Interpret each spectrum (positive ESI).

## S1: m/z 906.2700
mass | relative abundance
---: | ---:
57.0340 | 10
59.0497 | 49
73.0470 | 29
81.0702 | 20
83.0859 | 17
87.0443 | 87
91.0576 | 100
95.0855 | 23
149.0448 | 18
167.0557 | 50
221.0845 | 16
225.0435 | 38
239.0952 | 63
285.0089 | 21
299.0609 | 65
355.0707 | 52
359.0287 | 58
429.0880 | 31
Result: Likely siloxane background ion. Confidence 0.95. Retention 402 s.

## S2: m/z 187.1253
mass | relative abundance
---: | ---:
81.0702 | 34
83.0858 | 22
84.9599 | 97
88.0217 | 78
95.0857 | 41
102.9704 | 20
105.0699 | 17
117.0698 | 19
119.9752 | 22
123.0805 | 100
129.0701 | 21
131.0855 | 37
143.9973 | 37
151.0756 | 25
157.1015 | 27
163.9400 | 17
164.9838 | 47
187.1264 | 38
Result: Best ion formula, uncertain: C9H19N2S+. The call may need more than this one scan. Much of the strong signal is not assigned to this ion. Retention 217 s.

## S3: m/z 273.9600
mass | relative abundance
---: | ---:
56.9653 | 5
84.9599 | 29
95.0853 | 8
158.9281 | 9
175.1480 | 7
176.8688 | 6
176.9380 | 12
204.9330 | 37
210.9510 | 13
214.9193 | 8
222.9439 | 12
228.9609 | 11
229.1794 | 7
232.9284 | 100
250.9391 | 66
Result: Likely inorganic or metal-containing ion. Confidence 0.80. Retention 241 s.

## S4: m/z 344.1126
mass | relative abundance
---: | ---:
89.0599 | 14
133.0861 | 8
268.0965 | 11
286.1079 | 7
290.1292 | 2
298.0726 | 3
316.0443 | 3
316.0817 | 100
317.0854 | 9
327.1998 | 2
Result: Precursor loses C2H4 to 316.0817. Likely formula C18H17NO6 ([M+H]+, ion C18H18NO6+). Confidence 0.70. Retention 194 s.

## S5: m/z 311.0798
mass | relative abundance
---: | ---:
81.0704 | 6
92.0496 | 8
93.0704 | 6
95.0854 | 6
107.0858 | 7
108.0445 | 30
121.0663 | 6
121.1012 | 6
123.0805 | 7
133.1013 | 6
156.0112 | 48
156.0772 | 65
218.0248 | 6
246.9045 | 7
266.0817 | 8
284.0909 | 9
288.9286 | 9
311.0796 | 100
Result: Tentatively Sulfadimethoxine, COc1cc(NS(=O)(=O)c2ccc(N)cc2)nc(OC)n1 (C12H14N4O4S, [M+H]+). Confidence 0.52. Retention 251 s.
Structure candidates for C12H14N4O4S [M+H]+, most likely first: 52% Sulfadimethoxine, COc1cc(NS(=O)(=O)c2ccc(N)cc2)nc(OC)n1; 15% sulphamoprine, COc1cc(OC)nc(NS(=O)(=O)c2ccc(N)cc2)n1; 8% Sulfadoxine, COc1ncnc(NS(=O)(=O)c2ccc(N)cc2)c1OC; 25% not listed

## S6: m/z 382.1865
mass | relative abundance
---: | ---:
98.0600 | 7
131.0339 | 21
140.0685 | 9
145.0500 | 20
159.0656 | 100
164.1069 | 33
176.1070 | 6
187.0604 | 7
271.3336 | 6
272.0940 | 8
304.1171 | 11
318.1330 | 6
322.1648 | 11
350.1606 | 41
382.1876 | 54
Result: Precursor loses CH4O to 350.1606, C2H4O2 to 322.1648. Best ion formula, uncertain: C19H28NO7+. A better scan would help confirm this. Confidence 0.81. Retention 145 s.

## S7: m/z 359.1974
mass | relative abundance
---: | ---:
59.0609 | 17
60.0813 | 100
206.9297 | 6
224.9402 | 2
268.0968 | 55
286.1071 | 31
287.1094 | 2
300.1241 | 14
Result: Precursor loses C3H9N to 300.1241. Low-mass fragments fit 60.0813 C3H10N+, 59.0609 C2H7N2+. Ranked ion formulas (unconfirmed): C20H27N2O4+ (score 0.32, explains 55%). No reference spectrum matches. Retention 259 s.

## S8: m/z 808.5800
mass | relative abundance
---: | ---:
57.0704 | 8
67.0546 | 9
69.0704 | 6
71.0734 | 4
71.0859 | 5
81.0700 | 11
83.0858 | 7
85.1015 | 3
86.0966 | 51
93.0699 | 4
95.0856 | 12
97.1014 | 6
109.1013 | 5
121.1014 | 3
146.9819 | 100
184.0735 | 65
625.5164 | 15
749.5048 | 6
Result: Likely formula C44H84NO8P ([M+Na]+, ion C44H84NNaO8P+). Confidence 0.74. Retention 329 s.

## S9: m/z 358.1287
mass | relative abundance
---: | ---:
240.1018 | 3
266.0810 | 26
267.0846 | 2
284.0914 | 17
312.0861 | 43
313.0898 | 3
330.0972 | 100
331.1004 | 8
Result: Precursor loses C2H4 to 330.0972, C2H6O to 312.0861. Likely formula C19H19NO6 ([M+H]+, ion C19H20NO6+). Confidence 0.88. Retention 219 s.
Structure candidates for C19H19NO6 [M+H]+, most likely first: 10% CCOC(=O)c1cn2c(cc1=O)-c1cc3c(cc1CC2)OCC(O)CO3; 90% not listed

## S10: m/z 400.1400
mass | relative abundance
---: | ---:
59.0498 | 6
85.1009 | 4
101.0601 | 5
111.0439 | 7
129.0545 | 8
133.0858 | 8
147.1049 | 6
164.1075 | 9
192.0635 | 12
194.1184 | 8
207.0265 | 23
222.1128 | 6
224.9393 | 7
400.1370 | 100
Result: Low-mass fragments fit 164.1075 C10H14NO+, 101.0601 C5H9O2+, 85.1009 C6H13+, 59.0498 C3H7O+. Ranked ion formulas (unconfirmed): C18H26NO7S+ (score 0.15, explains 93%). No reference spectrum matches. Retention 166 s.

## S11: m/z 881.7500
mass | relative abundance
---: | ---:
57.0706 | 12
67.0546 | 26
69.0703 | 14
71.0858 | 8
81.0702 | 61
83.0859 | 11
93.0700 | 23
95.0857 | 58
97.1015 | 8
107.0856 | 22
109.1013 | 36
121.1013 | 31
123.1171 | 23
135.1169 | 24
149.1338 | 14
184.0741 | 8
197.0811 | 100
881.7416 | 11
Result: Best ion formula, uncertain: C55H100NaO6+. The selected precursor is its M+2 isotope peak. Confidence 0.51. Retention 456 s.

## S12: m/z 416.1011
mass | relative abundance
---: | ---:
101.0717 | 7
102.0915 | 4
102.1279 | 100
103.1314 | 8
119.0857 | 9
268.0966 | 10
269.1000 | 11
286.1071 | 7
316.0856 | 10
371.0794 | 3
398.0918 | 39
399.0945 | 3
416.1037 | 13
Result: Precursor loses H2O to 398.0918. Low-mass fragments fit 119.0857 C9H11+, 102.1279 C6H16N+, 101.0717 C4H9N2O+. Ranked ion formulas (unconfirmed): C20H19ClN3O5+ (score 0.43, explains 90%). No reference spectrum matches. Retention 285 s.

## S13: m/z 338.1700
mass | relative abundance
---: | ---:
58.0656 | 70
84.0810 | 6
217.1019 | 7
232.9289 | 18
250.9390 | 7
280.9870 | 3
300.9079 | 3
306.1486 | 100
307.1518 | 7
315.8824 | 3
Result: Low-mass fragments fit 84.0810 C5H10N+, 58.0656 C3H8N+. No formula scored well. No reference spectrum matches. Retention 186 s.

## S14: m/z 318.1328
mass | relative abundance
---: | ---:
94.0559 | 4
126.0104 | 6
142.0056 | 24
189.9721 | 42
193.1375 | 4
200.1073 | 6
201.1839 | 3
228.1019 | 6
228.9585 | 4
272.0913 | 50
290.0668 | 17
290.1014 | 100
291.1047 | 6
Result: Precursor loses C2H4 to 290.1014, C2H6O to 272.0913. No formula scored well. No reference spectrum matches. Retention 196 s.

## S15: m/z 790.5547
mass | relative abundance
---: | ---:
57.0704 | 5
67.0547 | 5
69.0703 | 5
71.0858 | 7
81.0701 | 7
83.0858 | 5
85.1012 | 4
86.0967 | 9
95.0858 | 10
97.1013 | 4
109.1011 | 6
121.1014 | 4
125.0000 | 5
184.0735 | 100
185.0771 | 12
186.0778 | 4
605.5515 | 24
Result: Likely formula C42H80NO10P ([M+H]+, ion C42H81NO10P+). Confidence 0.88. Retention 310 s.

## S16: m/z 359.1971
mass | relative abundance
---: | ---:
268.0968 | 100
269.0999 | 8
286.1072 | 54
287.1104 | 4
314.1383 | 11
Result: Precursor loses C2H7N to 314.1383. Best ion formula, uncertain: C20H27N2O4+. Much of the strong signal is not assigned to this ion. Retention 280 s.

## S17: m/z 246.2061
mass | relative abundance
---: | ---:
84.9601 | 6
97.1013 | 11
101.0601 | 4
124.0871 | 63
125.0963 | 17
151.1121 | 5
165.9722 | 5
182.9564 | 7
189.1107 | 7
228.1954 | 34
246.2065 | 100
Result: Precursor loses H2O to 228.1954. Best ion formula, uncertain: C13H28NO3+. A better scan would help confirm this. Retention 158 s.

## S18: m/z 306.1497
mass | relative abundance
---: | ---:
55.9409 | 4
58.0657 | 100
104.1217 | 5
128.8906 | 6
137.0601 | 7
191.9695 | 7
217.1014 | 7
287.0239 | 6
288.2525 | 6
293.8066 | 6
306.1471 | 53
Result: Low-mass fragments fit 58.0657 C3H8N+. Ranked ion formulas (unconfirmed): C20H20NO2+ (score 0.49, explains 48%). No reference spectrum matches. Retention 180 s.

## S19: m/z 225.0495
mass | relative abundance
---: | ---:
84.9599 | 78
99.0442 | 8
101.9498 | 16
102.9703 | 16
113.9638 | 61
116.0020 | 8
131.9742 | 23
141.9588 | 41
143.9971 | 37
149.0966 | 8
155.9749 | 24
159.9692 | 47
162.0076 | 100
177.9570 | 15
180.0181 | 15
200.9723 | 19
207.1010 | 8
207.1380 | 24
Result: No formula scored well. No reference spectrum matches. Retention 193 s.

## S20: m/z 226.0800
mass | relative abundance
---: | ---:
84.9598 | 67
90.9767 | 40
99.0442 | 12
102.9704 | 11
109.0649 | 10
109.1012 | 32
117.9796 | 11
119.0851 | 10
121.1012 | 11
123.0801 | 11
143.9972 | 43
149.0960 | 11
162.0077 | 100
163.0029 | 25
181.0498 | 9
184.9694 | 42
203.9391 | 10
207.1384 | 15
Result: No formula scored well. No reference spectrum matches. Retention 53 s.

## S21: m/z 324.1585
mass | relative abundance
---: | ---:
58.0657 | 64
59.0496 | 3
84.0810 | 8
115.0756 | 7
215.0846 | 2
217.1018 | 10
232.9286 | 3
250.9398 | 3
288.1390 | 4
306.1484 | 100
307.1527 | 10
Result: Precursor loses H2O to 306.1484. Likely formula C20H21NO3 ([M+H]+, ion C20H22NO3+). Confidence 0.86. Retention 174 s.

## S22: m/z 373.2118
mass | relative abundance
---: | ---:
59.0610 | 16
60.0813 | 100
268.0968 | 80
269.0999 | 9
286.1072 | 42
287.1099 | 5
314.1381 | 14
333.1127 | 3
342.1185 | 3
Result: Precursor loses C3H9N to 314.1381. Low-mass fragments fit 60.0813 C3H10N+, 59.0610 C2H7N2+. Ranked ion formulas (unconfirmed): C21H29N2O4+ (score 0.43, explains 57%). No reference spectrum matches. Retention 285 s.

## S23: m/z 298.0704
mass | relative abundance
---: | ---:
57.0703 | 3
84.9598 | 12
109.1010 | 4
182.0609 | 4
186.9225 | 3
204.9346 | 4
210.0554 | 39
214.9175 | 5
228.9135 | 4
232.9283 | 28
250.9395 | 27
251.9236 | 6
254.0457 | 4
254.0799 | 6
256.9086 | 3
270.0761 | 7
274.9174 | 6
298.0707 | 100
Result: Precursor loses CO to 270.0761, CO2 to 254.0799. Low-mass fragments fit 57.0703 C4H9+. No formula scored well. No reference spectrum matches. Retention 40 s.

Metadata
Sample origin: Homo sapiens
Acquired on: Q Exactive
Run details: method: C18 positive ESI, Q Exactive
Data set: Amerindians UrbanizationGradient
